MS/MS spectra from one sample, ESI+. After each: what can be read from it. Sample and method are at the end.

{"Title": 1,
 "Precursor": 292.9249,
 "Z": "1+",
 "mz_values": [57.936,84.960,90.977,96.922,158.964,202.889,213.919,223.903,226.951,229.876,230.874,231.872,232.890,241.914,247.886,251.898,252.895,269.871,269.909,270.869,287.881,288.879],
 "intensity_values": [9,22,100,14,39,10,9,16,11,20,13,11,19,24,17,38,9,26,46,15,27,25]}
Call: Likely inorganic or metal-containing ion. Eluted at 0.2 min.

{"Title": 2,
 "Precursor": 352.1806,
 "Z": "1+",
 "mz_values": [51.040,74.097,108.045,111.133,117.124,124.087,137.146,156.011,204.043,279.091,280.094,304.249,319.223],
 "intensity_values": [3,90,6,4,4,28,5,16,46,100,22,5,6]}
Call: Small ions: 124.087 C6H10N3+, 108.045 C6H6NO+, 74.097 C4H12N+. Eluted at 2.3 min.

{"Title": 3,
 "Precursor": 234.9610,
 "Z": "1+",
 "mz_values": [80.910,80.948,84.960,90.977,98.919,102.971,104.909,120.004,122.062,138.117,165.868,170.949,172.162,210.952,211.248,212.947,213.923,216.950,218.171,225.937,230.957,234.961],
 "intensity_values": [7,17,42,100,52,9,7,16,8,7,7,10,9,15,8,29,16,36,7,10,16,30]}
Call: Likely inorganic or metal-containing ion. Eluted at 0.2 min.

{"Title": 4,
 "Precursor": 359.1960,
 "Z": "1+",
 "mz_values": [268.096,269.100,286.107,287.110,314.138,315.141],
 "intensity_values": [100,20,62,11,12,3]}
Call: Tentative composition C20H27N2O4+. Some main peaks are unassigned, so the spectrum may be mixed. Eluted at 4.6 min.

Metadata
MS platform: Q Exactive
Sample metadata: run type: pooled QC
Project: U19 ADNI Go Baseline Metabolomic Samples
